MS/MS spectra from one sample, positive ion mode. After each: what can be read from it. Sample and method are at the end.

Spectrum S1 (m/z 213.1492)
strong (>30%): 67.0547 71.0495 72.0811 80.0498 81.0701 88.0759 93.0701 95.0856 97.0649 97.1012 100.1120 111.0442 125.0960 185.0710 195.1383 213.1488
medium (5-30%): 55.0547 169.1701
Neutral losses: H2O to 195.1383. By mass alone: 125.0960 C8H13O+, 111.0442 C6H7O2+, 97.1012 C7H13+, 97.0649 C6H9O+, 95.0856 C7H11+, 93.0701 C7H9+, 81.0701 C6H9+, 71.0495 C4H7O+, 67.0547 C5H7+, 55.0547 C4H7+. Observed at 3.0 min.

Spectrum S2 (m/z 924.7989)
strong (>30%): 74.0967 81.0700 [C6H9+]
medium (5-30%): 55.0548 [C4H7+] 57.0704 [C4H9+] 67.0546 [C5H7+] 69.0703 [C5H9+] 79.0545 [C6H7+] 83.0857 [C6H11+] 91.0543 [C7H7+] 93.0699 [C7H9+] 95.0856 [C7H11+] 97.1012 [C7H13+] 109.1012 [C8H13+] 121.1009 [C9H13+] 133.1010 [C10H13+] 572.4510 607.5709 900.4595
Best ion formula, uncertain: C59H106NO6+. This scan alone may not settle the call. Estimated probability 0.73. Observed at 7.5 min.

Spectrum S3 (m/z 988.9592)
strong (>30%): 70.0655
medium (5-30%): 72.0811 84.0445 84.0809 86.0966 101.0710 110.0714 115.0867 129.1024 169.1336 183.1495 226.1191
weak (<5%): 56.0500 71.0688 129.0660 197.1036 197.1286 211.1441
By mass alone: 169.1336 C9H17N2O+, 129.1024 C6H13N2O+, 115.0867 C5H11N2O+, 110.0714 C5H8N3+, 101.0710 C4H9N2O+, 86.0966 C5H12N+, 84.0809 C5H10N+, 84.0445 C4H6NO+, 72.0811 C4H10N+, 70.0655 C4H8N+. Observed at 4.5 min.

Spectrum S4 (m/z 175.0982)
strong (>30%): 95.0605 [C5H7N2+] 137.0823 [C6H9N4+] 161.0825 [C8H9N4+]
medium (5-30%): 56.0136 68.0499 [C4H6N+] 69.0450 [C3H5N2+] 96.0558 [C4H6N3+] 97.0398 110.0713 [C5H8N3+] 120.0557 [C6H6N3+] 124.0870 134.0714 [C7H8N3+] 135.0667 [C6H7N4+] 135.0793 136.0870 [C7H10N3+]
weak (<5%): 59.0609 [C2H7N2+] 82.0528 97.0761
Best ion formula, uncertain: C9H11N4+. This scan alone may not settle the call. Estimated probability 0.82. Observed at 7.8 min.

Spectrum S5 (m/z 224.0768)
strong (>30%): 57.0340 [C3H5O+] 75.0443 [C3H7O2+] 101.0235 [C4H5O3+] 115.0390 [C5H7O3+] 127.0391 [C6H7O3+] 129.0183 [C5H5O4+] 143.0341 [C6H7O4+] 157.0133 [C6H5O5+] 161.0446 [C6H9O5+] 189.0394 [C7H9O6+]
medium (5-30%): 73.0287 [C3H5O2+] 81.0337 [C5H5O+] 85.0285 [C4H5O2+] 87.0441 [C4H7O2+] 89.0234 [C3H5O3+] 93.0699 162.0551 165.0547
Best ion formula, uncertain: C7H14NO7+. Estimated probability 0.78. Observed at 0.3 min.

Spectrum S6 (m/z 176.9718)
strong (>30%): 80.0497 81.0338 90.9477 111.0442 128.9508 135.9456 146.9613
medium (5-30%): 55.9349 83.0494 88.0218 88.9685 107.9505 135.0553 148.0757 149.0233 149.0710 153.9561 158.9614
Likely inorganic or metal-containing ion. Estimated probability 0.80. Observed at 8.9 min.

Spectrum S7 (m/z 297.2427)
strong (>30%): 106.0652
medium (5-30%): 55.0547 [C4H7+] 67.0546 [C5H7+] 69.0703 [C5H9+] 71.0859 [C5H11+] 74.0967 81.0701 [C6H9+] 93.0700 [C7H9+] 95.0856 [C7H11+] 99.0805 [C6H11O+] 109.1014 [C8H13+] 113.0961 [C7H13O+] 147.1169 [C11H15+] 176.0477 177.9664 239.2374 [C16H31O+] 279.1957 279.2326 [C18H31O2+]
Ion C18H33O3+, likely [M+H]+ of C18H32O3; structure open. Likely class: Fatty Acyls. Estimated probability 0.77. Observed at 4.6 min.

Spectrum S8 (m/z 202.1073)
strong (>30%): 85.0286 [C4H5O2+] 112.1122 [C7H14N+] 129.1387 202.1075 [precursor]
medium (5-30%): 60.0813 [C3H10N+] 72.0448 [C3H6NO+] 73.0288 [C3H5O2+] 81.0337 [C5H5O+] 84.0446 [C4H6NO+] 84.0809 [C5H10N+] 95.0492 [C6H7O+] 116.0345 [C4H6NO3+] 124.0759 [C7H10NO+] 126.0552 [C6H8NO2+] 142.0864 [C7H12NO2+] 160.0971 [C7H14NO3+] 184.0970 [C9H14NO3+] 184.1335
Composition C9H16NO4+; not identified further. Estimated probability 1.00. Observed at 0.5 min.
Chance of each structure for C9H17NO5 [M+H-H2O]+: pantothenic acid, CC(C)(CO)C(O)C(=O)NCCC(=O)O, p=0.12 | not listed, p=0.88

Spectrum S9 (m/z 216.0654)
strong (>30%): 80.0497 [C5H6N+] 81.0337 [C5H5O+] 155.0704 173.0810
medium (5-30%): 80.9481 82.0653 83.0493 94.0651 108.0442 [C6H6NO+] 111.0441 [C6H7O2+] 122.0599 171.0914 175.0863 188.0707 [C11H10NO2+] 189.1022 199.0866 199.0958 216.0659 [precursor]
Best ion formula, uncertain: C12H10NO3+. Another ion of the same compound would help confirm this. Estimated probability 0.86. Observed at 2.5 min.

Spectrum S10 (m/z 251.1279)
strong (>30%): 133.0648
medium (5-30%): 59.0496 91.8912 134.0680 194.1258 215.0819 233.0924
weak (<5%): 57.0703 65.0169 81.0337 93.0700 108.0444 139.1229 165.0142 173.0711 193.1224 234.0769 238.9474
By mass alone: 59.0496 C3H7O+. Formula candidates: C14H19O4+ 0.42. Observed at 5.2 min.

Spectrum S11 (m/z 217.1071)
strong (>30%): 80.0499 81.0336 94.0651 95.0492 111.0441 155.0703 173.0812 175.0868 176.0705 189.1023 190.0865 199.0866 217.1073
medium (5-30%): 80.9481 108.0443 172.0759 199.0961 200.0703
Neutral losses: H2O to 199.0961. By mass alone: 173.0812 C8H13O4+, 155.0703 C8H11O3+, 111.0441 C6H7O2+, 108.0443 C6H6NO+, 95.0492 C6H7O+, 94.0651 C6H8N+, 81.0336 C5H5O+, 80.0499 C5H6N+. Observed at 9.0 min.

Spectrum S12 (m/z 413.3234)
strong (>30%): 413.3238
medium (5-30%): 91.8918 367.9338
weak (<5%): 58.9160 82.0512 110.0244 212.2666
Composition C22H46NaO5+; not identified further. Another ion of the same compound would help confirm this. Observed at 6.4 min.

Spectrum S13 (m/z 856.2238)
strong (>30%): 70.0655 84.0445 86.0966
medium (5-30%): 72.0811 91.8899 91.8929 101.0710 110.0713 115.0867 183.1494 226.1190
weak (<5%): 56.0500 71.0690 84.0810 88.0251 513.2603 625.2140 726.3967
By mass alone: 115.0867 C5H11N2O+, 110.0713 C5H8N3+, 101.0710 C4H9N2O+, 86.0966 C5H12N+, 84.0445 C4H6NO+, 72.0811 C4H10N+, 70.0655 C4H8N+. Observed at 4.2 min.

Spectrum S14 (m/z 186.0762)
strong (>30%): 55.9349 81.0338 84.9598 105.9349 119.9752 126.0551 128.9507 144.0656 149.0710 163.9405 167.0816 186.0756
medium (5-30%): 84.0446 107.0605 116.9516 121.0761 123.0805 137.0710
Best ion formula, uncertain: C8H12NO4+. Some main peaks are unassigned, so the spectrum may be mixed. Observed at 1.6 min.

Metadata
Sample origin: Homo sapiens
Mass spectrometer: Q Exactive
Material: human milk
